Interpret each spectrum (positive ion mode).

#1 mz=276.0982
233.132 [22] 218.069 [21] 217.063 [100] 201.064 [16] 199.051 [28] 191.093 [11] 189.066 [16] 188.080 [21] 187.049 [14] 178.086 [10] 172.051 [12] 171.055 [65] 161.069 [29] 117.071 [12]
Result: Likely formula C13H13N3O4 ([M+H]+, ion C13H14N3O4+). Observed at 1.5 min.

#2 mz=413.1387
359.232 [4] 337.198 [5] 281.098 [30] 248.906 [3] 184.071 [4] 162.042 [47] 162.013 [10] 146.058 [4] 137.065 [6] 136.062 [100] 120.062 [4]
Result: Losses from the precursor: C5H8O4 to 281.098. Likely N6-Threonylcarbamoyladenosine, CC(O)C(NC(=O)Nc1ncnc2c1ncn2C1OC(CO)C(O)C1O)C(=O)O (C15H20N6O8, [M+H]+). Observed at 2.3 min.
Ranked candidates for C15H20N6O8 [M+H]+: N6-Threonylcarbamoyladenosine, CC(O)C(NC(=O)Nc1ncnc2c1ncn2C1OC(CO)C(O)C1O)C(=O)O, p=0.74; other, p=0.26

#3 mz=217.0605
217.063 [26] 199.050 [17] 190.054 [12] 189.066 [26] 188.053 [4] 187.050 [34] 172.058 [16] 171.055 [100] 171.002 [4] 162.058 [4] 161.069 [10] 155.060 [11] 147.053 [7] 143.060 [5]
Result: Losses from the precursor: H2O to 199.050, CO to 189.066, CH2O to 187.050, CH2O2 to 171.055. Best ion formula, uncertain: C11H9N2O3+. Observed at 2.2 min.

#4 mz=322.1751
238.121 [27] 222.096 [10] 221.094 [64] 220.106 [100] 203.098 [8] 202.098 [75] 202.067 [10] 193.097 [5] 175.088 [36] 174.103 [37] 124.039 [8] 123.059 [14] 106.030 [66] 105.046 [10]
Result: Likely formula C16H23N3O4 ([M+H]+, ion C16H24N3O4+). Observed at 2.6 min.

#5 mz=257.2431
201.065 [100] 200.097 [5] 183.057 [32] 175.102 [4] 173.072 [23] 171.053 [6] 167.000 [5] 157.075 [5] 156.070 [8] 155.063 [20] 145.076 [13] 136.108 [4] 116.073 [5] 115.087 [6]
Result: Unassigned. Observed at 2.3 min.

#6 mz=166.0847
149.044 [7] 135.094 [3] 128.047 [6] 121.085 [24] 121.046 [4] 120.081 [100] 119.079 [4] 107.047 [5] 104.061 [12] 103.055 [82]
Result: Likely formula C9H11NO2 ([M+H]+, ion C9H12NO2+). This scan alone may not settle the call. Observed at 0.5 min.

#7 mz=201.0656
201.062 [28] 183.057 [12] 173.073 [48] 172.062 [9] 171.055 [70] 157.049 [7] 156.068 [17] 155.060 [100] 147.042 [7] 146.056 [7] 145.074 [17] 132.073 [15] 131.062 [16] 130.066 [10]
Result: Losses from the precursor: H2O to 183.057, CH2O to 171.055, CH2O2 to 155.060. Best ion formula, uncertain: C11H9N2O2+. This ion alone may not settle the call. Observed at 2.4 min.

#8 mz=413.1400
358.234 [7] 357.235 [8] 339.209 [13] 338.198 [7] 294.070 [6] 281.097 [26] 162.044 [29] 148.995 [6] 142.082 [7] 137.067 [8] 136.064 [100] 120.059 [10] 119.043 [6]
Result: Losses from the precursor: C5H8O4 to 281.097. Tentatively N6-Threonylcarbamoyladenosine, CC(O)C(NC(=O)Nc1ncnc2c1ncn2C1OC(CO)C(O)C1O)C(=O)O (C15H20N6O8, [M+H]+). Likely class: Purine nucleosides. This scan alone may not settle the call. Observed at 2.2 min.
Ranked candidates for C15H20N6O8 [M+H]+: N6-Threonylcarbamoyladenosine, CC(O)C(NC(=O)Nc1ncnc2c1ncn2C1OC(CO)C(O)C1O)C(=O)O, p=0.64; other, p=0.36

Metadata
Source given for the study: animalia
Instrument: maXis
Preparation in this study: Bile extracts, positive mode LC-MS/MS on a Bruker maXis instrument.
Sample metadata: method: positive mode LC-MS/MS, maXis; material: bile
Dataset: Bile Extracts from over 1600 animals Positive mode
Keywords: Bile Acids, Animals, Bile Salts
MassIVE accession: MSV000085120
